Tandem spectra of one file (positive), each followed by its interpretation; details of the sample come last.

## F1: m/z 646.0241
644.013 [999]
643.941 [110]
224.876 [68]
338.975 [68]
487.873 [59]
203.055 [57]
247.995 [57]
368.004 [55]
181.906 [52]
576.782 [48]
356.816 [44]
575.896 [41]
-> Likely inorganic or metal-containing ion. RT = 0.8 min

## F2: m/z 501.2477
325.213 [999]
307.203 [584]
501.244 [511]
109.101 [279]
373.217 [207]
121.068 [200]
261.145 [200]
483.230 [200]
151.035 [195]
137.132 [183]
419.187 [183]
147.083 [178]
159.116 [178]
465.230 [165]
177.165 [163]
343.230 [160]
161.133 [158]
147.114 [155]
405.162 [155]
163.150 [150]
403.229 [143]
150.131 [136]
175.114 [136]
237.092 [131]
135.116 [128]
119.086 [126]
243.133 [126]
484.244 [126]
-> Fragments with one fitting formula: 161.133 C12H17+, 159.116 C12H15+, 137.132 C10H17+, 119.086 C9H11+, 109.101 C8H13+. No confident formula. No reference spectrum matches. RT = 4.3 min

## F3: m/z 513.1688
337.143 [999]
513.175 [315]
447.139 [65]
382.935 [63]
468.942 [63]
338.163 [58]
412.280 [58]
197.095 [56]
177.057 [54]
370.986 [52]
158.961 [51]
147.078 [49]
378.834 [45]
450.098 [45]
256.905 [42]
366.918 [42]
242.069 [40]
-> Tentative composition C25H30NaO10+. This scan alone may not settle the call. RT = 2.9 min.
Peaks:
- 147.078 = C8H12NaO+
- 197.095 = C14H13O+
- 337.143 = C21H21O4+
- 513.175 = C25H30NaO10+ (precursor)

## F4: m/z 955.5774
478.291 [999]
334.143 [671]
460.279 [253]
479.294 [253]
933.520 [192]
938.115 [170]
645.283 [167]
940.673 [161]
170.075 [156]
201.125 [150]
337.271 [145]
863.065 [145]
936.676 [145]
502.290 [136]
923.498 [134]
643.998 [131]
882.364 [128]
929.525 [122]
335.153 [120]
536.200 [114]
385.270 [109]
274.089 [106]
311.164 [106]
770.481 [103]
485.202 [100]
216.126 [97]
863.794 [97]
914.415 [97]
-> Tentative composition C46H89N2O14P2+. This scan alone may not settle the call. RT = 4.2 min.
Peaks:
- 334.143 = C21H20NO3+
- 460.279 = C23H43NO6P+
- 478.291 = C23H45NO7P+
- 536.200 = C19H40NO12P2+

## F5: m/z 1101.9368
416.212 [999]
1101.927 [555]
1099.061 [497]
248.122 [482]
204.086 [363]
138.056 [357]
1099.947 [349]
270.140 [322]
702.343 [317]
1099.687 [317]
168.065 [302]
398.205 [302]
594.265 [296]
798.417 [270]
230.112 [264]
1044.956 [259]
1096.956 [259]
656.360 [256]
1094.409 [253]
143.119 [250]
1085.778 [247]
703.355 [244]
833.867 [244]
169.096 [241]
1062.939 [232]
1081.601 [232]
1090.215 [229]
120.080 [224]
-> Fragments with one fitting formula: 168.065 C8H10NO3+, 120.080 C8H10N+. Often a marker: 120.080 (phenylalanine immonium); isomers are possible. No confident formula. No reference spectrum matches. RT = 3.6 min

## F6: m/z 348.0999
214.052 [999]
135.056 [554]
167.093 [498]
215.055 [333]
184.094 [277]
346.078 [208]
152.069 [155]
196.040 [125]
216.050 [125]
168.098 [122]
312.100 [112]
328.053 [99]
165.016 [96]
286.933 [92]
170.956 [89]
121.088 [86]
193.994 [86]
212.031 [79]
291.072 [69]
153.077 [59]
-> Likely formula C16H17N3O4S ([M+H]+, ion C16H18N3O4S+). RT = 2.3 min

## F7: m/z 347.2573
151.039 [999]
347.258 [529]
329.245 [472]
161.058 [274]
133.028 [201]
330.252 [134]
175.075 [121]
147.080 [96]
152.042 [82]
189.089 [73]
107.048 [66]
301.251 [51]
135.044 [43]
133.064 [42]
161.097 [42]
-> [M+H]+ of C22H34O3; a weak lead is Ginkgolic acid, CCCCCCC=CCCCCCCCc1cccc(O)c1C(=O)O or something close to it. This scan alone may not settle the call. RT = 4.7 min.
Structure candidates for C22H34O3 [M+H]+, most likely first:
- Ginkgolic acid, CCCCCCC=CCCCCCCCc1cccc(O)c1C(=O)O (0.17)
- something else (0.83)
Peaks:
- 133.028 = C8H5O2+
- 133.064 = C9H9O+
- 135.044 = C8H7O2+
- 147.080 = C10H11O+
- 151.039 = C8H7O3+
- 161.097 = C11H13O+
- 175.075 = C11H11O2+
- 301.251 = C21H33O+
- 347.258 = C22H35O3+ (precursor)

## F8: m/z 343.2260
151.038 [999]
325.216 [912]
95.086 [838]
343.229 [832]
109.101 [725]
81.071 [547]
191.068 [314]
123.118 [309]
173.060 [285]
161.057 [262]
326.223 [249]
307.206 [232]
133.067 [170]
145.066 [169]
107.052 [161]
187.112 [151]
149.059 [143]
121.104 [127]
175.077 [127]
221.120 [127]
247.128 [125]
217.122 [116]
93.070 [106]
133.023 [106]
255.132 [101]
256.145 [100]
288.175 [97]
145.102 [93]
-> Neutral losses: H2O to 325.216, 2 H2O to 307.206. Fragments with one fitting formula: 109.101 C8H13+, 93.070 C7H9+. No confident formula. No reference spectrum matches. RT = 4.3 min

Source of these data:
Species: Homo sapiens
Acquired on: maXis
Project: DrugMetabolism
Keywords: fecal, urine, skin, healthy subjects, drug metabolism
